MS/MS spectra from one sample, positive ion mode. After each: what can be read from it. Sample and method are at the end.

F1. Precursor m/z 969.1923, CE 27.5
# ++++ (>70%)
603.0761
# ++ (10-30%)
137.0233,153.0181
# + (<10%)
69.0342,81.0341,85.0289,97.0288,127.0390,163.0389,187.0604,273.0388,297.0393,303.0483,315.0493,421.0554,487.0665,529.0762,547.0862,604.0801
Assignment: Likely formula C44H40O25 ([M+H]+, ion C44H41O25+).
Peak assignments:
- m/z 85.0289 C4H5O2+
- m/z 137.0233 C7H5O3+
- m/z 153.0181 C7H5O4+
- m/z 163.0389 C9H7O3+
- m/z 547.0862 C28H19O12+
- m/z 603.0761 C30H19O14+

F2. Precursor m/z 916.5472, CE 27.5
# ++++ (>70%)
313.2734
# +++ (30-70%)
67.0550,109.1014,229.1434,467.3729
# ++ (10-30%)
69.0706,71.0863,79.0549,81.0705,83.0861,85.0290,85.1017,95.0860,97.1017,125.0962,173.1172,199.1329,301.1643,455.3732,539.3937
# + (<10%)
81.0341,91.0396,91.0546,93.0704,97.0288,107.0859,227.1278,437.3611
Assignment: By mass alone: 173.1172 C9H17O3+, 125.0962 C8H13O+, 109.1014 C8H13+, 107.0859 C8H11+, 97.1017 C7H13+, 97.0288 C5H5O2+, 95.0860 C7H11+, 93.0704 C7H9+, 91.0546 C7H7+, 91.0396 C3H7O3+, 85.1017 C6H13+, 85.0290 C4H5O2+, 83.0861 C6H11+.

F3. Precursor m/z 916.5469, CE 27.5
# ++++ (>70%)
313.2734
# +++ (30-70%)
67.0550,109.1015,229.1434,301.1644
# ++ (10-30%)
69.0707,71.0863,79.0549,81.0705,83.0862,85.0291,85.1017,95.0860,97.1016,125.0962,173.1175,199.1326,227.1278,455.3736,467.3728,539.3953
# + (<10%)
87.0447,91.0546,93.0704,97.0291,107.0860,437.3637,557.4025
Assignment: By mass alone: 173.1175 C9H17O3+, 125.0962 C8H13O+, 109.1015 C8H13+, 107.0860 C8H11+, 97.1016 C7H13+, 95.0860 C7H11+, 93.0704 C7H9+, 91.0546 C7H7+, 85.1017 C6H13+.

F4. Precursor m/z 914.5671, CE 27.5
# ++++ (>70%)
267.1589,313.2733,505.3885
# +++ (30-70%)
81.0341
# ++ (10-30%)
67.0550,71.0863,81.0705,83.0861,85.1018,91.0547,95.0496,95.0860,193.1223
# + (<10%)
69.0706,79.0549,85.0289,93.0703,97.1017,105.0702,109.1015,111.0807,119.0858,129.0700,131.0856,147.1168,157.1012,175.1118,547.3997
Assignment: By mass alone: 157.1012 C12H13+, 147.1168 C11H15+, 131.0856 C10H11+, 129.0700 C10H9+, 119.0858 C9H11+, 109.1015 C8H13+, 105.0702 C8H9+, 97.1017 C7H13+, 95.0860 C7H11+, 95.0496 C6H7O+, 93.0703 C7H9+, 91.0547 C7H7+, 85.1018 C6H13+, 83.0861 C6H11+.

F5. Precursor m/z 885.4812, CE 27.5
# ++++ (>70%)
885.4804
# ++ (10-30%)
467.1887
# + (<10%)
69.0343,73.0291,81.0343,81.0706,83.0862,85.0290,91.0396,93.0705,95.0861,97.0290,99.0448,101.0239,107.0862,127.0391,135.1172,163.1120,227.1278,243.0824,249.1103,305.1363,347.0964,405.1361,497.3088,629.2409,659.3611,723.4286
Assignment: Likely formula C43H74O17 ([M+Na]+, ion C43H74NaO17+).
Peak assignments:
- m/z 69.0343 C4H5O+
- m/z 73.0291 C3H5O2+
- m/z 81.0343 C5H5O+
- m/z 81.0706 C6H9+
- m/z 83.0862 C6H11+
- m/z 85.0290 C4H5O2+
- m/z 91.0396 C3H7O3+
- m/z 93.0705 C7H9+
- m/z 95.0861 C7H11+
- m/z 97.0290 C5H5O2+
- m/z 99.0448 C5H7O2+
- m/z 101.0239 C4H5O3+
- m/z 107.0862 C8H11+
- m/z 127.0391 C6H7O3+
- m/z 135.1172 C10H15+
- m/z 163.1120 C11H15O+
- m/z 227.1278 C12H19O4+
- m/z 249.1103 C12H18NaO4+
- m/z 305.1363 C15H22NaO5+
- m/z 405.1361 C15H26NaO11+
- m/z 467.1887 C21H32NaO10+
- m/z 497.3088 C25H46NaO8+
- m/z 629.2409 C27H42NaO15+
- m/z 659.3611 C31H56NaO13+
- m/z 723.4286 C37H64NaO12+ (loss of C6H10O5)
- m/z 885.4804 C43H74NaO17+ (precursor)

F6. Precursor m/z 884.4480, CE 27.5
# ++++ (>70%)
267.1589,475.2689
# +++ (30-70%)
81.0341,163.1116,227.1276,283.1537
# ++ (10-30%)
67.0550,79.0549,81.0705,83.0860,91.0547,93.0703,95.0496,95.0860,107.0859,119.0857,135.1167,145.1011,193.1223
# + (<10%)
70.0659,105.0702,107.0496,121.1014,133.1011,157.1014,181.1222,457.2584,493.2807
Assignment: By mass alone: 163.1116 C11H15O+, 157.1014 C12H13+, 145.1011 C11H13+, 135.1167 C10H15+, 133.1011 C10H13+, 121.1014 C9H13+, 119.0857 C9H11+, 107.0859 C8H11+, 107.0496 C7H7O+, 105.0702 C8H9+, 95.0860 C7H11+, 95.0496 C6H7O+, 93.0703 C7H9+, 91.0547 C7H7+, 83.0860 C6H11+.

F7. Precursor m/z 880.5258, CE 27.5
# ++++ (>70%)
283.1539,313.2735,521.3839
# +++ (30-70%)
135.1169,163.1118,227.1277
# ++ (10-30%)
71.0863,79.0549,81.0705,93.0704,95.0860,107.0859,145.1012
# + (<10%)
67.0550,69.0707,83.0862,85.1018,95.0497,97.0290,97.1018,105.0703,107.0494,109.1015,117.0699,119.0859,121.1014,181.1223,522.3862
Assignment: Likely formula C43H74O17 ([M+NH4]+, ion C43H78NO17+).
Peak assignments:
- m/z 67.0550 C5H7+
- m/z 69.0707 C5H9+
- m/z 71.0863 C5H11+
- m/z 79.0549 C6H7+
- m/z 81.0705 C6H9+
- m/z 83.0862 C6H11+
- m/z 85.1018 C6H13+
- m/z 93.0704 C7H9+
- m/z 95.0497 C6H7O+
- m/z 95.0860 C7H11+
- m/z 107.0494 C7H7O+
- m/z 107.0859 C8H11+
- m/z 109.1015 C8H13+
- m/z 117.0699 C9H9+
- m/z 119.0859 C9H11+
- m/z 121.1014 C9H13+
- m/z 135.1169 C10H15+
- m/z 145.1012 C11H13+
- m/z 163.1118 C11H15O+
- m/z 181.1223 C11H17O2+
- m/z 227.1277 C12H19O4+
- m/z 283.1539 C15H23O5+
- m/z 313.2735 C19H37O3+
- m/z 521.3839 C31H53O6+

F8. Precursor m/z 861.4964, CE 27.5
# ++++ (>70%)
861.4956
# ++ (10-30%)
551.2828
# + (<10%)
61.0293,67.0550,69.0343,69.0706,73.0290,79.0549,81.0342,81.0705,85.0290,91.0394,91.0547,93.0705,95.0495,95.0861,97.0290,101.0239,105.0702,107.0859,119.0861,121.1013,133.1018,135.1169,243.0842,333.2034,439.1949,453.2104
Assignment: By mass alone: 135.1169 C10H15+, 133.1018 C10H13+, 121.1013 C9H13+, 119.0861 C9H11+, 107.0859 C8H11+, 105.0702 C8H9+, 101.0239 C4H5O3+, 97.0290 C5H5O2+, 95.0861 C7H11+, 95.0495 C6H7O+, 91.0547 C7H7+, 91.0394 C3H7O3+, 85.0290 C4H5O2+. Commonly read as 91.0547 (benzyl or tropylium), though other structures fit.

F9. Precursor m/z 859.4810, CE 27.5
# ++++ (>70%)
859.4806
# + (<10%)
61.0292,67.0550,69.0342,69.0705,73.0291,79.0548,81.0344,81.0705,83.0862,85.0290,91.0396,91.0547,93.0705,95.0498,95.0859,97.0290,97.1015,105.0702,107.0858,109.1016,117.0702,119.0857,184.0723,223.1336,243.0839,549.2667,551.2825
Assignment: By mass alone: 119.0857 C9H11+, 117.0702 C9H9+, 109.1016 C8H13+, 107.0858 C8H11+, 105.0702 C8H9+, 97.1015 C7H13+, 97.0290 C5H5O2+, 95.0859 C7H11+, 93.0705 C7H9+, 91.0547 C7H7+, 85.0290 C4H5O2+. Commonly read as 91.0547 (benzyl or tropylium), though other structures fit.

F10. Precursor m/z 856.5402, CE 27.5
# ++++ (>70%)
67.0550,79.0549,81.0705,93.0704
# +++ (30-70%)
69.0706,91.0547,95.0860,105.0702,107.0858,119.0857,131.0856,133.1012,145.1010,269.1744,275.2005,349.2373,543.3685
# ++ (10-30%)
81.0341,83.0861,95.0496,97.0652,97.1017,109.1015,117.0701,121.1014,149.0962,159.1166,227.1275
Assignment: By mass alone: 159.1166 C12H15+, 149.0962 C10H13O+, 145.1010 C11H13+, 133.1012 C10H13+, 131.0856 C10H11+, 121.1014 C9H13+, 119.0857 C9H11+, 117.0701 C9H9+, 109.1015 C8H13+, 107.0858 C8H11+, 105.0702 C8H9+, 97.1017 C7H13+, 97.0652 C6H9O+, 95.0860 C7H11+, 95.0496 C6H7O+, 93.0704 C7H9+, 91.0547 C7H7+, 83.0861 C6H11+, 81.0341 C5H5O+. Commonly read as 91.0547 (benzyl or tropylium), though other structures fit.

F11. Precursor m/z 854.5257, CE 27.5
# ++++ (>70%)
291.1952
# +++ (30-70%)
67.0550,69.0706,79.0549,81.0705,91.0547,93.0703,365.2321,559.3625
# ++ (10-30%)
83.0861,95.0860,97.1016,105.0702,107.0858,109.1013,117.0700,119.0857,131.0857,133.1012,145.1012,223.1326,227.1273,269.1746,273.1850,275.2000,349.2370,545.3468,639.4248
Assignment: By mass alone: 145.1012 C11H13+, 133.1012 C10H13+, 131.0857 C10H11+, 119.0857 C9H11+, 117.0700 C9H9+, 109.1013 C8H13+, 107.0858 C8H11+, 105.0702 C8H9+, 97.1016 C7H13+, 95.0860 C7H11+, 93.0703 C7H9+, 91.0547 C7H7+, 83.0861 C6H11+. Commonly read as 91.0547 (benzyl or tropylium), though other structures fit.

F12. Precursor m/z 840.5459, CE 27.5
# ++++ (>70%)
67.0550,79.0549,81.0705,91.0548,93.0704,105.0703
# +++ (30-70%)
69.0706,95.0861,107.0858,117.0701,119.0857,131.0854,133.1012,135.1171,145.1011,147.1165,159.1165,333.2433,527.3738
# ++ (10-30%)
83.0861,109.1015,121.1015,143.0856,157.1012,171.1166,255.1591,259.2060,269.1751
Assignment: By mass alone: 171.1166 C13H15+, 159.1165 C12H15+, 157.1012 C12H13+, 147.1165 C11H15+, 145.1011 C11H13+, 143.0856 C11H11+, 135.1171 C10H15+, 133.1012 C10H13+, 131.0854 C10H11+, 121.1015 C9H13+, 119.0857 C9H11+, 117.0701 C9H9+, 109.1015 C8H13+, 107.0858 C8H11+, 105.0703 C8H9+, 95.0861 C7H11+, 93.0704 C7H9+, 91.0548 C7H7+, 83.0861 C6H11+. Commonly read as 91.0548 (benzyl or tropylium), though other structures fit.

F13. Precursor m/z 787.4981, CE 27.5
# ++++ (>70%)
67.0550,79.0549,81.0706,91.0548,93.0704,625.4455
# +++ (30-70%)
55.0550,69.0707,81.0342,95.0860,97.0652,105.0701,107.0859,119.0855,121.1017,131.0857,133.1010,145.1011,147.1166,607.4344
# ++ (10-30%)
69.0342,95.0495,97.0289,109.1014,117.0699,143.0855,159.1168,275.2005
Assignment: Precursor loses C6H10O5 to 625.4455, C6H12O6 to 607.4344. By mass alone: 159.1168 C12H15+, 147.1166 C11H15+, 145.1011 C11H13+, 143.0855 C11H11+, 133.1010 C10H13+, 131.0857 C10H11+, 121.1017 C9H13+, 119.0855 C9H11+, 117.0699 C9H9+, 109.1014 C8H13+, 107.0859 C8H11+, 105.0701 C8H9+, 97.0652 C6H9O+, 97.0289 C5H5O2+, 95.0860 C7H11+, 95.0495 C6H7O+, 93.0704 C7H9+, 91.0548 C7H7+. Commonly read as 91.0548 (benzyl or tropylium), though other structures fit.

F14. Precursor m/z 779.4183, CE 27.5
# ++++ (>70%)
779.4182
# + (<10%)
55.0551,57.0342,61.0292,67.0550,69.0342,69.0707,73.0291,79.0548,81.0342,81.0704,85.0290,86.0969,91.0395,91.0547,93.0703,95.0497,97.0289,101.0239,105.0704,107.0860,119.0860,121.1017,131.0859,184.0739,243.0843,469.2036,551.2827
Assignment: By mass alone: 131.0859 C10H11+, 121.1017 C9H13+, 119.0860 C9H11+, 107.0860 C8H11+, 105.0704 C8H9+, 101.0239 C4H5O3+, 97.0289 C5H5O2+, 95.0497 C6H7O+, 93.0703 C7H9+, 91.0547 C7H7+, 91.0395 C3H7O3+, 86.0969 C5H12N+, 81.0704 C6H9+. Commonly read as 91.0547 (benzyl or tropylium), though other structures fit.

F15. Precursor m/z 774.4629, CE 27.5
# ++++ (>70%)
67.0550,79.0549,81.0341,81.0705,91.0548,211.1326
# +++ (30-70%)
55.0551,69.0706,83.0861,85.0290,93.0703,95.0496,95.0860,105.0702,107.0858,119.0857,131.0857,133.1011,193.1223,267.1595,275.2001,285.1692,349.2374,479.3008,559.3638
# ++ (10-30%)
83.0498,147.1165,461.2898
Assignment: Likely formula C39H64O14 ([M+NH4]+, ion C39H68NO14+).
Peak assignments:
- m/z 55.0551 C4H7+
- m/z 67.0550 C5H7+
- m/z 69.0706 C5H9+
- m/z 79.0549 C6H7+
- m/z 81.0341 C5H5O+
- m/z 81.0705 C6H9+
- m/z 83.0498 C5H7O+
- m/z 83.0861 C6H11+
- m/z 85.0290 C4H5O2+
- m/z 91.0548 C7H7+
- m/z 93.0703 C7H9+
- m/z 95.0496 C6H7O+
- m/z 95.0860 C7H11+
- m/z 105.0702 C8H9+
- m/z 107.0858 C8H11+
- m/z 119.0857 C9H11+
- m/z 131.0857 C10H11+
- m/z 133.1011 C10H13+
- m/z 147.1165 C11H15+
- m/z 193.1223 C12H17O2+
- m/z 211.1326 C12H19O3+
- m/z 267.1595 C15H23O4+
- m/z 275.2001 C18H27O2+
- m/z 285.1692 C15H25O5+
- m/z 349.2374 C21H33O4+
- m/z 461.2898 C27H41O6+
- m/z 479.3008 C27H43O7+

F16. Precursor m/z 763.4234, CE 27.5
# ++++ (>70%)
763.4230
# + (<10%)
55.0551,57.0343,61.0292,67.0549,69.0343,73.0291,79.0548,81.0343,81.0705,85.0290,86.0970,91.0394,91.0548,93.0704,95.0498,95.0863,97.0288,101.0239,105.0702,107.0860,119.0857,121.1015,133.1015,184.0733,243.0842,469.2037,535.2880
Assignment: By mass alone: 133.1015 C10H13+, 121.1015 C9H13+, 119.0857 C9H11+, 107.0860 C8H11+, 105.0702 C8H9+, 101.0239 C4H5O3+, 97.0288 C5H5O2+, 93.0704 C7H9+, 91.0548 C7H7+, 91.0394 C3H7O3+, 86.0970 C5H12N+, 85.0290 C4H5O2+, 79.0548 C6H7+. Commonly read as 91.0548 (benzyl or tropylium), though other structures fit.

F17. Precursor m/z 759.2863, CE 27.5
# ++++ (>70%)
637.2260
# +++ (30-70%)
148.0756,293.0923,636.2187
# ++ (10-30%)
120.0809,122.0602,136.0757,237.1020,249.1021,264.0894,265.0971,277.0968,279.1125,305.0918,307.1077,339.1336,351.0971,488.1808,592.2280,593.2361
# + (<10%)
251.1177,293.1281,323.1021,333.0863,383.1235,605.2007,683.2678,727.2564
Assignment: By mass alone: 148.0756 C9H10NO+, 136.0757 C8H10NO+, 122.0602 C7H8NO+, 120.0809 C8H10N+. Ranked ion formulas (unconfirmed): C39H43N4O12+ (100% of fragment height).

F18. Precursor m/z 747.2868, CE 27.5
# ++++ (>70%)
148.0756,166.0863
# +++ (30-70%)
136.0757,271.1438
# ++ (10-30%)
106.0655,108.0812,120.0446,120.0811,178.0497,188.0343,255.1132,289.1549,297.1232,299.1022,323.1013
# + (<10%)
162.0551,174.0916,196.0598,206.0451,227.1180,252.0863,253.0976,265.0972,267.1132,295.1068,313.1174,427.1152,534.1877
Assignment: By mass alone: 136.0757 C8H10NO+, 120.0811 C8H10N+, 108.0812 C7H10N+, 106.0655 C7H8N+. Commonly read as 136.0757 (tyrosine immonium), though other structures fit.

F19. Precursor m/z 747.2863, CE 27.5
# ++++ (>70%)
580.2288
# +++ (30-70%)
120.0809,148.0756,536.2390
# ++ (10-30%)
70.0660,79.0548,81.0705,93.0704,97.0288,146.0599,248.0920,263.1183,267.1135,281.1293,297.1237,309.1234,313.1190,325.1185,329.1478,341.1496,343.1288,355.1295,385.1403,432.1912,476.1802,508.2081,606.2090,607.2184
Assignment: By mass alone: 146.0599 C9H8NO+, 120.0809 C8H10N+, 97.0288 C5H5O2+, 93.0704 C7H9+. Commonly read as 120.0809 (phenylalanine immonium), though other structures fit.

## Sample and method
Species named by the depositors: Vachellia farnesiana
MS platform: Q Exactive
Dataset: Reference metabolome of Vachellia farnesiana, several tissues, redundant spectra removed
